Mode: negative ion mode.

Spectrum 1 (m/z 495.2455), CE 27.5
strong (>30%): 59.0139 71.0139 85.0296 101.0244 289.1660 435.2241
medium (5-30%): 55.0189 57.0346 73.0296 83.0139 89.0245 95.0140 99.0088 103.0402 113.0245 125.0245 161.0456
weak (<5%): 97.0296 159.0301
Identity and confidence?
C22H39O12-; most likely C20H36O10 as [M+CH3COO]-. No structure assigned.
Possible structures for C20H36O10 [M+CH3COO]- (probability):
  C=CC(CCCCC)OC1OC(COC2OC(C)C(O)C(O)C2O)C(O)C(O)C1O, p=24%
  something else, p=76%
Peak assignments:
  55.0189: C3H3O-
  57.0346: C3H5O-
  59.0139: C2H3O2-
  71.0139: C3H3O2-
  73.0296: C3H5O2-
  83.0139: C4H3O2-
  85.0296: C4H5O2-
  89.0245: C3H5O3-
  95.0140: C5H3O2-
  99.0088: C4H3O3-
  101.0244: C4H5O3-
  103.0402: C4H7O3-
  113.0245: C5H5O3-
  125.0245: C6H5O3-
  159.0301: C6H7O5-
  161.0456: C6H9O5-
  289.1660: C14H25O6-
  435.2241: C20H35O10- (C2H4O2 lost)

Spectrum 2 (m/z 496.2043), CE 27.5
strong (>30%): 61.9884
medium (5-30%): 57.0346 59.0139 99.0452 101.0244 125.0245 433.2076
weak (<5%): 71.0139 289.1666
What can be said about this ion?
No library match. Formula candidates: C20H34NO13- (91% of fragment height); C21H38NO8S2- (98% of fragment height). Under C20H34NO13-: fragments: 125.0245 C6H5O3-, 101.0244 C4H5O3-, 99.0452 C5H7O2-, 71.0139 C3H3O2-, 59.0139 C2H3O2-, 57.0346 C3H5O-.

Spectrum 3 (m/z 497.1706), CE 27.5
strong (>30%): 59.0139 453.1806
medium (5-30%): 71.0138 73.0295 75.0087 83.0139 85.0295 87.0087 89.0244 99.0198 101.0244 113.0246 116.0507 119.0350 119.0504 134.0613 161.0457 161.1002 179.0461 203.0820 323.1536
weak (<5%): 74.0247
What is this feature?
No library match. Formula candidates: C21H29N4O8S- (100% of fragment height). Precursor loses CO2 to 453.1806. Small ions: 119.0350 C4H7O4-, 116.0507 C8H6N-, 113.0246 C5H5O3-, 101.0244 C4H5O3-, 99.0198 C3H3N2O2-, 89.0244 C3H5O3-, 87.0087 C3H3O3-, 85.0295 C4H5O2-, 83.0139 C4H3O2-, 75.0087 C2H3O3-, 73.0295 C3H5O2-, 71.0138 C3H3O2-, 59.0139 C2H3O2-.

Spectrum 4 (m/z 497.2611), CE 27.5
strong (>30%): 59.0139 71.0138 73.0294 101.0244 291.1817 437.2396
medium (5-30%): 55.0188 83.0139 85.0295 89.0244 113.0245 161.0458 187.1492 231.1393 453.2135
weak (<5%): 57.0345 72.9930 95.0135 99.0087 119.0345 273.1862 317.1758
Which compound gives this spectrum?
C22H41O12-; most likely C20H38O10 as [M+CH3COO]-. No structure assigned.
Possible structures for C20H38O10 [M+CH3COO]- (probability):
  CCCCCCCCOC1OC(COC2OC(C)C(O)C(O)C2O)C(O)C(O)C1O, p=9%
  CCC(CCOC1OC(COC2OC(C)C(O)C(O)C2O)C(O)C(O)C1O)C(C)C (in silico), p=5%
  CCCCCCCCOC1OC(CO)C(O)C(OC2OC(C)C(O)C(O)C2O)C1O, p=4%
  CCCCCCCCOC1OC(CO)C(OC2OC(C)C(O)C(O)C2O)C(O)C1O, p=4%
  something else, p=78%
Peak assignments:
  55.0188: C3H3O-
  59.0139: C2H3O2-
  71.0138: C3H3O2-
  73.0294: C3H5O2-
  83.0139: C4H3O2-
  85.0295: C4H5O2-
  89.0244: C3H5O3-
  99.0087: C4H3O3-
  101.0244: C4H5O3-
  113.0245: C5H5O3-
  161.0458: C6H9O5-
  187.1492: C14H19-
  231.1393: C15H19O2-
  273.1862: C18H25O2-
  291.1817: C14H27O6-
  317.1758: C19H25O4-
  437.2396: C20H37O10- (C2H4O2 lost)

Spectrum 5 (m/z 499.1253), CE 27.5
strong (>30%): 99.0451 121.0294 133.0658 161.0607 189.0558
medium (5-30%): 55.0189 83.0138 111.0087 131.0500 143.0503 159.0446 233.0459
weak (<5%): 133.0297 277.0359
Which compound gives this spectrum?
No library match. Formula candidates: C25H23O11- (97% of fragment height). If right, neutral C25H24O11, [M-H]-. Under C25H23O11-: main product ions: 277.0359 C13H9O7-, 233.0459 C12H9O5-, 189.0558 C11H9O3-, 161.0607 C10H9O2-, 159.0446 C10H7O2-, 143.0503 C10H7O-, 133.0658 C9H9O-, 133.0297 C8H5O2-, 131.0500 C9H7O-, 121.0294 C7H5O2-, 111.0087 C5H3O3-, 99.0451 C5H7O2-, 83.0138 C4H3O2-, 55.0189 C3H3O-.

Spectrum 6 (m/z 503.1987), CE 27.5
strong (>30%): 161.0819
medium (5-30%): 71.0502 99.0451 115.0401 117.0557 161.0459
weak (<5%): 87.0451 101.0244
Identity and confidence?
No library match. Formula candidates: C19H35O15- (97% of fragment height); C20H31N4O11- (100% of fragment height). If right, neutral C18H34O13, [M+HCOO]-. Under C19H35O15-: main product ions: 161.0819 C7H13O4-, 161.0459 C6H9O5-, 117.0557 C5H9O3-, 115.0401 C5H7O3-, 101.0244 C4H5O3-, 99.0451 C5H7O2-, 71.0502 C4H7O-.

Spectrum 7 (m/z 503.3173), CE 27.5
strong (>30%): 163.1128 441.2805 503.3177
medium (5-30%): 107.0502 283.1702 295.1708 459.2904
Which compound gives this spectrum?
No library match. Formula candidates: C33H43O4- (93% of fragment height). If right, neutral C33H44O4, [M-H]-. Under C33H43O4-: assigned ions: 459.2904 C31H39O3-, 441.2805 C31H37O2-, 295.1708 C20H23O2-, 283.1702 C19H23O2-, 163.1128 C11H15O-, 107.0502 C7H7O-.

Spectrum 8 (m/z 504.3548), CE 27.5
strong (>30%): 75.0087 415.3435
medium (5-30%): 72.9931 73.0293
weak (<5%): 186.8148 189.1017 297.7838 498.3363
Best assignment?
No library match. Formula candidates: C26H50NO8- (68% of fragment height). Under C26H50NO8-: main product ions: 415.3435 C24H47O5-, 75.0087 C2H3O3-, 73.0293 C3H5O2-, 72.9931 C2HO3-.

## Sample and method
Species named by the depositors: Glycine max
Mass spectrometer: Q Exactive
Dataset: Reference metabolome of Glycine max, several tissues, redundant spectra removed
